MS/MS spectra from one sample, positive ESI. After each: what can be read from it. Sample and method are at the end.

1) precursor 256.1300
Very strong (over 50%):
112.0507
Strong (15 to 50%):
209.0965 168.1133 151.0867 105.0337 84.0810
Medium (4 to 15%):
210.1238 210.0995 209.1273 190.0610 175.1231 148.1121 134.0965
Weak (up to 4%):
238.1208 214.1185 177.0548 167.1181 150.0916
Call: C11H18N3O4+; most likely C11H17N3O4 as [M+H]+. No structure assigned. RT 1.1 min.
Structure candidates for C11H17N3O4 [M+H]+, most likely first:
- CC(=O)NC(CCCCNC(=O)CC#N)C(=O)O (in silico): 21%
- something else: 79%
Peak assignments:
- 210.1238 C10H16N3O2+ loss of CH2O2
- 190.0610 C9H8N3O2+ loss of C2H10O2
- 168.1133 C8H14N3O+ loss of C3H4O3
- 151.0867 C8H11N2O+
- 148.1121 C10H14N+
- 134.0965 C9H12N+
- 112.0507 C4H6N3O+
- 105.0337 C7H5O+
- 84.0810 C5H10N+

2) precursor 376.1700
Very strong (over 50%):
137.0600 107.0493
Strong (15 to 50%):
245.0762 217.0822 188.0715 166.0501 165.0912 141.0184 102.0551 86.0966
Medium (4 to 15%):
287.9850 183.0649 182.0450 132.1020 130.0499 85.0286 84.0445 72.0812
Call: C15H26N3O8+; most likely C15H25N3O8 as [M+H]+. No structure assigned. A better scan would help confirm this. RT 1.1 min.
Peak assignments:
- 245.0762 C9H13N2O6+
- 217.0822 C8H13N2O5+
- 188.0715 C11H10NO2+
- 183.0649 C9H11O4+
- 182.0450 C8H8NO4+
- 166.0501 C8H8NO3+
- 165.0912 C10H13O2+
- 141.0184 C6H5O4+
- 137.0600 C8H9O2+
- 132.1020 C6H14NO2+
- 130.0499 C5H8NO3+
- 107.0493 C7H7O+
- 102.0551 C4H8NO2+
- 86.0966 C5H12N+
- 85.0286 C4H5O2+
- 84.0445 C4H6NO+
- 72.0812 C4H10N+

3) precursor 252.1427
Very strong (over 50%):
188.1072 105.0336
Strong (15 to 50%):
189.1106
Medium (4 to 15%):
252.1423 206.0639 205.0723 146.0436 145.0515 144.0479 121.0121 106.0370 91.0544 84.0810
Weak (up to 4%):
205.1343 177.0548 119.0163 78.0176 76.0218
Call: Low-mass fragments fit 84.0810 C5H10N+. Tentative formulas, best first: C14H22NOS+, score 0.26. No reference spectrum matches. RT 1.3 min.

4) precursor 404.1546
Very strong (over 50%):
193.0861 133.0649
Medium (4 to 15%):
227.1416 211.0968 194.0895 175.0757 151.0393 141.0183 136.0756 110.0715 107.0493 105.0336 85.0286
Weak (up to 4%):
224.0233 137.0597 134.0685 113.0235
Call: Tentative composition C17H26NO10+. This ion alone may not settle the call. RT 1.3 min.
Peak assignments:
- 211.0968 C11H15O4+
- 193.0861 C11H13O3+
- 175.0757 C11H11O2+
- 151.0393 C8H7O3+
- 141.0183 C6H5O4+
- 133.0649 C9H9O+
- 107.0493 C7H7O+
- 105.0336 C7H5O+
- 85.0286 C4H5O2+

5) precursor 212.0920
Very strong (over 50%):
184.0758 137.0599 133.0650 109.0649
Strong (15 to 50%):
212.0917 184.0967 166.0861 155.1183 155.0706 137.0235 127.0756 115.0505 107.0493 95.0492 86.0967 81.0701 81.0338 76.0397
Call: Precursor loses CO to 184.0967, CH2O2 to 166.0861, C2H5NO2 to 137.0599. Low-mass fragments fit 86.0967 C5H12N+, 81.0701 C6H9+, 81.0338 C5H5O+, 76.0397 C2H6NO2+. Formula: undetermined. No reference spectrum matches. RT 1.3 min.

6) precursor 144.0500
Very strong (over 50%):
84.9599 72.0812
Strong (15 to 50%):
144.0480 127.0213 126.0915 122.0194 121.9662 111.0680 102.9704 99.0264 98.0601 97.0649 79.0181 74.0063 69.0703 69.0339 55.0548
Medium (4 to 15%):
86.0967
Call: Low-mass fragments fit 72.0812 C4H10N+, 69.0703 C5H9+, 69.0339 C4H5O+, 55.0548 C4H7+. Formula: undetermined. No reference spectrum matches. RT 1.3 min.

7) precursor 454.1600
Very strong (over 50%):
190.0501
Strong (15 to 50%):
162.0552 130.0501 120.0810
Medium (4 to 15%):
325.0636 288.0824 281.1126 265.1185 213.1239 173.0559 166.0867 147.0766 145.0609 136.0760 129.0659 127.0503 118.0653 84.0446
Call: Tentative composition C18H29N3NaO7S+. This ion alone may not settle the call. RT 1.5 min.
Peak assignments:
- 265.1185 C13H17N2O4+
- 213.1239 C10H17N2O3+
- 173.0559 C6H9N2O4+
- 166.0867 C9H12NO2+
- 162.0552 C9H8NO2+
- 147.0766 C5H11N2O3+
- 145.0609 C5H9N2O3+
- 136.0760 C8H10NO+
- 130.0501 C5H8NO3+
- 129.0659 C5H9N2O2+
- 127.0503 C5H7N2O2+
- 120.0810 C8H10N+
- 118.0653 C8H8N+
- 84.0446 C4H6NO+

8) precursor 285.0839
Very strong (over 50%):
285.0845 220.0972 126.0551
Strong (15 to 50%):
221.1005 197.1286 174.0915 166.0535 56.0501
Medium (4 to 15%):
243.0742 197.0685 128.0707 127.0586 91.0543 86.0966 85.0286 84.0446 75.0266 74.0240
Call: Reads as metal adduct ion. RT 1.9 min.

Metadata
Organism: Homo sapiens
Acquired on: Q Exactive
Study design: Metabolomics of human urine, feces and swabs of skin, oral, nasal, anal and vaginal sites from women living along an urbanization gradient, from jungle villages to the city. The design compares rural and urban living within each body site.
Sample metadata: extract: methanol; material: urine; method: C18 positive ESI, Q Exactive; clinical group: healthy
Study: Amerindians UrbanizationGradient
Accession: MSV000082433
